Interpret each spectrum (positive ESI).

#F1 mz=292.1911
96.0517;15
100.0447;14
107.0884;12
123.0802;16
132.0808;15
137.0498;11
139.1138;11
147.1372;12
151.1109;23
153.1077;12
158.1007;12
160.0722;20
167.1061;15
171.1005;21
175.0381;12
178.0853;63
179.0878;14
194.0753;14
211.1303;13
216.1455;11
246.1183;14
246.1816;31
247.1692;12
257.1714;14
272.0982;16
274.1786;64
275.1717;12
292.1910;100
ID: Ion C17H26NO3+, likely [M+H]+ of C17H25NO3; structure open. RT = 5.4 min

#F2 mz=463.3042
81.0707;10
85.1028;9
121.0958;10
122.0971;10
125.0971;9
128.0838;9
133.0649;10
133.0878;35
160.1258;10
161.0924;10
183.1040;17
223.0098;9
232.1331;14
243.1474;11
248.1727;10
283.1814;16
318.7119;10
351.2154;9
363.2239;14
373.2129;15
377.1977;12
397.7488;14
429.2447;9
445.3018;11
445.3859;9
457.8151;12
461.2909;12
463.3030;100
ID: Small ions: 122.0971 C8H12N+, 121.0958 C4H13N2O2+, 85.1028 C6H13+, 81.0707 C6H9+. RT = 6.5 min

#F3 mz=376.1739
97.0654;8 "C6H9O+"
105.0267;9
131.1305;12
135.0845;13
149.0600;100 "C9H9O2+"
150.0625;16
155.1077;8 "C9H15O2+"
166.0945;9
173.0833;9
181.0861;7 "C10H13O3+ loss of C10H13NO3"
183.1043;10
185.1012;8
189.1629;9 "C14H21+ loss of C6H5NO6"
193.1215;10 "C12H17O2+ loss of C8H9NO4"
204.0434;11
209.1153;8 "C12H17O3+ loss of C8H9NO3"
227.0572;9 "C10H11O6+ loss of C10H15N"
249.1470;9 "C15H21O3+ loss of C5H5NO3"
256.2174;10
267.1544;11
293.2179;17
305.1181;8 "C20H17O3+ loss of H9NO3"
315.1268;10
317.2799;9
341.1215;15
357.2435;8
372.0664;11
374.2338;8
ID: Tentative composition C20H26NO6+. Confidence 0.54. RT = 5.4 min

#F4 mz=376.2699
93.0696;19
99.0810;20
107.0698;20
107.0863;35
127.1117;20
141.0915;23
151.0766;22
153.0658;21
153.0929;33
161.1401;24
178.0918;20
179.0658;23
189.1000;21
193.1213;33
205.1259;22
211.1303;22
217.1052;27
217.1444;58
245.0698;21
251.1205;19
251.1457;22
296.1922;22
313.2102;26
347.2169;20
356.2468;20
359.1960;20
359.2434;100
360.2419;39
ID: Tentative formulas, best first: C19H38NO6+ (65% of fragment height); C20H34N5O2+ (69% of fragment height). Top candidate: [M+NH4]+ of C19H34O6. Under C19H38NO6+: main product ions: 360.2419 C18H34NO6+, 359.2434 C19H35O6+, 217.1444 C11H21O4+, 217.1052 C10H17O5+, 193.1213 C12H17O2+, 153.0929 C9H13O2+, 151.0766 C9H11O2+, 141.0915 C8H13O2+, 127.1117 C8H15O+, 107.0863 C8H11+, 107.0698 C4H11O3+, 99.0810 C6H11O+, 93.0696 C7H9+. Losses from the precursor: NH3 to 359.2434. RT = 5.7 min

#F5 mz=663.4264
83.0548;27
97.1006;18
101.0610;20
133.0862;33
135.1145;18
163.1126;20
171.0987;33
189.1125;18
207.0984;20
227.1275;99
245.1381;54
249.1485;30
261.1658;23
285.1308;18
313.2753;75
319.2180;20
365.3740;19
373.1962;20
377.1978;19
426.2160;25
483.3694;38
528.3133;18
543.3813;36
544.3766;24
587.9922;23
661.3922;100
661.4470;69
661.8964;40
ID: Losses from the precursor: C6H12O6 to 483.3694. Small ions: 97.1006 C7H13+. RT = 6.3 min

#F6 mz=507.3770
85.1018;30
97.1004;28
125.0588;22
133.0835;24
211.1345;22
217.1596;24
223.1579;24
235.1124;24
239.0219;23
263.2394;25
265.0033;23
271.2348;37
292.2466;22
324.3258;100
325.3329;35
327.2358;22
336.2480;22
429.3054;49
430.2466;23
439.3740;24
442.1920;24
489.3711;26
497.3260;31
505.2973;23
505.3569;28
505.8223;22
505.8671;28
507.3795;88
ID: Losses from the precursor: H2O to 489.3711. Small ions: 97.1004 C7H13+, 85.1018 C6H13+. RT = 6.3 min

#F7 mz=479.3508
95.0862;6 "C7H11+"
109.1031;6 "C8H13+"
127.0826;6
135.1218;6
149.0981;8 "C7H17OS+"
149.1346;6
178.1691;7
183.1245;6
195.0867;6
198.1136;6 "C10H16NO3+"
203.1429;8 "C14H19O+"
205.1232;6 "C13H17O2+"
230.1528;6 "C15H20NO+"
236.1706;6 "C11H26NO2S+"
263.0913;7
273.1474;6
296.2439;10
296.2949;100 "C19H38NO+ loss of C5H13NO4S"
297.2989;14
298.3067;12
335.2296;7
349.2008;6 "C17H33O5S+ loss of C7H18N2"
369.2297;6
443.2906;6
446.2305;6
464.3357;6
477.2948;14
479.3526;51 "C24H51N2O5S+ precursor"
ID: Tentative composition C24H51N2O5S+. Confidence 0.57. RT = 5.8 min.
Ranked candidates for C24H50N2O5S [M+H]+: CCCCCCCCCCCCCCCC(=O)NCCC[N+](C)(C)CC(O)CS(=O)(=O)[O-], p=38%; other, p=62%

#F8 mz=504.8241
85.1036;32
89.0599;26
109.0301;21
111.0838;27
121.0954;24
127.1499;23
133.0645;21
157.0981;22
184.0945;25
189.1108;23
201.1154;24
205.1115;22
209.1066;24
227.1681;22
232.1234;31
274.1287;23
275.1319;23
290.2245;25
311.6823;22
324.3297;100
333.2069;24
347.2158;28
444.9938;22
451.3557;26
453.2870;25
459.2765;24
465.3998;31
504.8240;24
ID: Small ions: 127.1499 C9H19+, 121.0954 C4H13N2O2+, 89.0599 C4H9O2+. Often a marker: 89.0599 (polyethylene glycol unit); isomers are possible. RT = 6.4 min

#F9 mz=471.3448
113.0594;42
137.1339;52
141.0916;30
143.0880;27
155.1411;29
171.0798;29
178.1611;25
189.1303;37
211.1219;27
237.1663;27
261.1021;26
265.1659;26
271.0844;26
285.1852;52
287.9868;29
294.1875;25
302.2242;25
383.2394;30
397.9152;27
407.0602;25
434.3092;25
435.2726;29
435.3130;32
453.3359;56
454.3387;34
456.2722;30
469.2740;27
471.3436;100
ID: Tentative composition C30H47O4+. RT = 5.5 min

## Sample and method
Organism: Homo sapiens
Acquired on: maXis
Method: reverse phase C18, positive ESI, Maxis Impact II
Time: Week 11
Clinical group: healthy
Material: skin swab, upper back
Title: Lululemon clothes study
